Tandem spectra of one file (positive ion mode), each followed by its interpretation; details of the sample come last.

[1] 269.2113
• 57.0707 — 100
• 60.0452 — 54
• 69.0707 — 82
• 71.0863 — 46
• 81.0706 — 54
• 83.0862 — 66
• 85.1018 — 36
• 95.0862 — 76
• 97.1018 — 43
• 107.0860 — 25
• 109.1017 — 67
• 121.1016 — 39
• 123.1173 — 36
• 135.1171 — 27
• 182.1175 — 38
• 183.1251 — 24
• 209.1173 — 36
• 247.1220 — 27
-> C16H29O3+; most likely C16H28O3 as [M+H]+. No structure assigned. Confidence 0.83. tR 27.8 min.
Assigned peaks: 135.1171 = C10H15+; 123.1173 = C9H15+; 121.1016 = C9H13+; 109.1017 = C8H13+; 107.0860 = C8H11+; 97.1018 = C7H13+; 95.0862 = C7H11+; 85.1018 = C6H13+; 83.0862 = C6H11+; 81.0706 = C6H9+; 71.0863 = C5H11+; 69.0707 = C5H9+; 57.0707 = C4H9+

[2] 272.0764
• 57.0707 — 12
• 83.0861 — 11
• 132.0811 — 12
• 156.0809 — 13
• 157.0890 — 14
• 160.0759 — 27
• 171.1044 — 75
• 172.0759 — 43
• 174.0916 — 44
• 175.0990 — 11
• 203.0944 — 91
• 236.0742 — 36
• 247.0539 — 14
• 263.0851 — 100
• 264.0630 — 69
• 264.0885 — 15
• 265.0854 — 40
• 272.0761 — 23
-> Fragments with one fitting formula: 83.0861 C6H11+, 57.0707 C4H9+. tR 27.8 min.

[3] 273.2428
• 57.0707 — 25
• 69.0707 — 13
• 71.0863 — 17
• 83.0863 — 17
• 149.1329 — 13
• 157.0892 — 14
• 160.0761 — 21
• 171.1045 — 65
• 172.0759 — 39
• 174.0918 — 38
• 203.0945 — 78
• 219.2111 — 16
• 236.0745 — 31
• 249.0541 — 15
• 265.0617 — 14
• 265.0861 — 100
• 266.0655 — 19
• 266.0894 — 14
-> Tentative composition C16H33O3+. Some main peaks are unassigned, so the spectrum may be mixed. tR 27.8 min.

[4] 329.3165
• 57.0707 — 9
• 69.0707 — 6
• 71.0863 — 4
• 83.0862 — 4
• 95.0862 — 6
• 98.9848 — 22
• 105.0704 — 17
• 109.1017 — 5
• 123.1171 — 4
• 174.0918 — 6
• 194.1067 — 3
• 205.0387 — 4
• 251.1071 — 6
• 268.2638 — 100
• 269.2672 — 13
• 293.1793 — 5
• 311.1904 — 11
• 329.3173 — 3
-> C19H41N2O2+; most likely C19H40N2O2 as [M+H]+. No structure assigned. Confidence 0.82. tR 27.8 min.
Structure candidates for C19H40N2O2 [M+H]+, most likely first: N,N-dimethyl-3-(tetradecanoylamino)propan-1-amine oxide, CCCCCCCCCCCCCC(=O)NCCC[N+](C)(C)[O-] (0.32); not listed (0.68)
Assigned peaks: 329.3173 = precursor; 268.2638 = C17H34NO+; 109.1017 = C8H13+; 105.0704 = C8H9+; 95.0862 = C7H11+; 83.0862 = C6H11+; 71.0863 = C5H11+; 69.0707 = C5H9+; 57.0707 = C4H9+

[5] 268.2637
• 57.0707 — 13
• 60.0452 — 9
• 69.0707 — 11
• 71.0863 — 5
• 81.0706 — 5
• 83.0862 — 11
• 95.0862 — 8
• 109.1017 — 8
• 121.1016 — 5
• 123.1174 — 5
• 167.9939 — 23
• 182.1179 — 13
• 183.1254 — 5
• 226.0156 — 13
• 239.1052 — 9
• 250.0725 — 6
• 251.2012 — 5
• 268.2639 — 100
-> Composition C17H34NO+; not identified further. Possibly formed in the source. Confidence 0.94. tR 27.9 min.
Assigned peaks: 268.2639 = precursor; 123.1174 = C9H15+; 121.1016 = C9H13+; 109.1017 = C8H13+; 95.0862 = C7H11+; 83.0862 = C6H11+; 81.0706 = C6H9+; 71.0863 = C5H11+; 69.0707 = C5H9+; 60.0452 = C2H6NO+; 57.0707 = C4H9+

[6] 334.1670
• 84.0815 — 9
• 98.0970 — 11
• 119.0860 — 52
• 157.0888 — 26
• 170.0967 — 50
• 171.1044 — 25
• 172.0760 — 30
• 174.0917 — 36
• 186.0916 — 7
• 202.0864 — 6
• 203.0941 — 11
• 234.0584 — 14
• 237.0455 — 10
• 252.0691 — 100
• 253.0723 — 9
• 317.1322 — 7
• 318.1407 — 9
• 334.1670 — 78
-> Fragments with one fitting formula: 119.0860 C9H11+, 98.0970 C6H12N+, 84.0815 C5H10N+. tR 27.8 min.

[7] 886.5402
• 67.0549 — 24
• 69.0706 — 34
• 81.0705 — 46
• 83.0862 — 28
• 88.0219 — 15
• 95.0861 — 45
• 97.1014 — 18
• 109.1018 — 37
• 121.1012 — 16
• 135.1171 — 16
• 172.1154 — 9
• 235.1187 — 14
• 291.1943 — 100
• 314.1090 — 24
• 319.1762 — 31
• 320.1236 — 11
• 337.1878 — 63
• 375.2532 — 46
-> Fragments with one fitting formula: 135.1171 C10H15+, 121.1012 C9H13+, 109.1018 C8H13+, 97.1014 C7H13+, 95.0861 C7H11+, 83.0862 C6H11+, 81.0705 C6H9+, 69.0706 C5H9+, 67.0549 C5H7+. tR 27.8 min.

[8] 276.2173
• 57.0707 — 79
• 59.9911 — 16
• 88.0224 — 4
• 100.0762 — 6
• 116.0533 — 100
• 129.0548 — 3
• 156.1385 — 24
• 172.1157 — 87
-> Tentative composition C14H30NO4+. Some main peaks are unassigned, so the spectrum may be mixed. tR 27.8 min.

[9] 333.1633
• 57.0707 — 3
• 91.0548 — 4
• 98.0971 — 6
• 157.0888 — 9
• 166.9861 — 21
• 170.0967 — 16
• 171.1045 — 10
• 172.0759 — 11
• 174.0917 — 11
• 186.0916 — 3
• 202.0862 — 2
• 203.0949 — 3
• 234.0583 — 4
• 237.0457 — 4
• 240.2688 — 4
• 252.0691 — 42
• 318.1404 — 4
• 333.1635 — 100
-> Composition C18H25N2O2S+; not identified further. This scan alone may not settle the call. tR 27.8 min.

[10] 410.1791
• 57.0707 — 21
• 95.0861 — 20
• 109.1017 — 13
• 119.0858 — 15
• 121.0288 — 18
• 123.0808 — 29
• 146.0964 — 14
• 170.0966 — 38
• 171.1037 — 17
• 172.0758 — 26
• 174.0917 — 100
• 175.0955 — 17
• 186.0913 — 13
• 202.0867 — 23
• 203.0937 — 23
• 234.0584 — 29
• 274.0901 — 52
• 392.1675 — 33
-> Fragments with one fitting formula: 123.0808 C8H11O+, 119.0858 C9H11+, 109.1017 C8H13+, 95.0861 C7H11+, 57.0707 C4H9+. tR 27.8 min.

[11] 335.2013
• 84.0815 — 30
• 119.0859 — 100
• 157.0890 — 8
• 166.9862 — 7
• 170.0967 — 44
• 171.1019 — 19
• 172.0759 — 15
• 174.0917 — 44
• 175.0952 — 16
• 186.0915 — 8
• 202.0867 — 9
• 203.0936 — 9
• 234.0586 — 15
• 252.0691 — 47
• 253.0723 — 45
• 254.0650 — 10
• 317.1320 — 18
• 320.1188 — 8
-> Fragments with one fitting formula: 119.0859 C9H11+, 84.0815 C5H10N+. Often a marker: 84.0815 (lysine or pipecolate immonium); isomers are possible. tR 27.8 min.

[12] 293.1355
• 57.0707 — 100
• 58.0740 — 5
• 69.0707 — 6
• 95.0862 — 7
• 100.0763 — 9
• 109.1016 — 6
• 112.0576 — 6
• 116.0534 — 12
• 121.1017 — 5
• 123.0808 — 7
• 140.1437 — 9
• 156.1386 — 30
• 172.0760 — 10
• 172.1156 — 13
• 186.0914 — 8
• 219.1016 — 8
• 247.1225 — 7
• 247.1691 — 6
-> Fragments with one fitting formula: 121.1017 C9H13+, 109.1016 C8H13+, 100.0763 C5H10NO+, 95.0862 C7H11+, 69.0707 C5H9+, 57.0707 C4H9+. Ranked ion formulas (unconfirmed): C12H25N2O2S2+, score 0.44. tR 27.8 min.

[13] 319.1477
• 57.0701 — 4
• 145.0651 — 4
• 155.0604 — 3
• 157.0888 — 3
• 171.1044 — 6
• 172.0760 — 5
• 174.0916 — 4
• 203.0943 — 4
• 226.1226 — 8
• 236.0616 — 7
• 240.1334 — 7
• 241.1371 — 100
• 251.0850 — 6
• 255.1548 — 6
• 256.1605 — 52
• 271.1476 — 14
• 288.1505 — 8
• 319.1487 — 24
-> Tentative composition C17H23N2O2S+. This scan alone may not settle the call. tR 27.8 min.

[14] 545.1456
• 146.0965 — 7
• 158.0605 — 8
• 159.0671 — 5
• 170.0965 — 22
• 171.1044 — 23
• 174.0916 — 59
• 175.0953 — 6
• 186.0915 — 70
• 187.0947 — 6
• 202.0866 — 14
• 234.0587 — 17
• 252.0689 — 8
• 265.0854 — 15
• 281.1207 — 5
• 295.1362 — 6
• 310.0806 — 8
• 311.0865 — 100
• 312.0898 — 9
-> Fragments with one fitting formula: 146.0965 C10H12N+. tR 27.8 min.

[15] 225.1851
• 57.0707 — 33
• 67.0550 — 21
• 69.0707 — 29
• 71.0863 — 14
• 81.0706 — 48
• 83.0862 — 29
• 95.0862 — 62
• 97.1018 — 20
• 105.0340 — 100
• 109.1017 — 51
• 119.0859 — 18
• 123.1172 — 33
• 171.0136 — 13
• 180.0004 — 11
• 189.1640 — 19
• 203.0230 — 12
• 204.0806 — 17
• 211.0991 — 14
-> Composition C14H25O2+; not identified further. Confidence 0.99. tR 27.8 min.
Assigned peaks: 189.1640 = C14H21+; 123.1172 = C9H15+; 119.0859 = C9H11+; 109.1017 = C8H13+; 97.1018 = C7H13+; 95.0862 = C7H11+; 83.0862 = C6H11+; 81.0706 = C6H9+; 71.0863 = C5H11+; 69.0707 = C5H9+; 67.0550 = C5H7+; 57.0707 = C4H9+

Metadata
Source given for the study: environmental samples
Study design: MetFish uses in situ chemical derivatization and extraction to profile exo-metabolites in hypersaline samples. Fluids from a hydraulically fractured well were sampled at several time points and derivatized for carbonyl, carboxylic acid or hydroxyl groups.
Method: amino acid targeted analysis
Material: fracking fluid
Study: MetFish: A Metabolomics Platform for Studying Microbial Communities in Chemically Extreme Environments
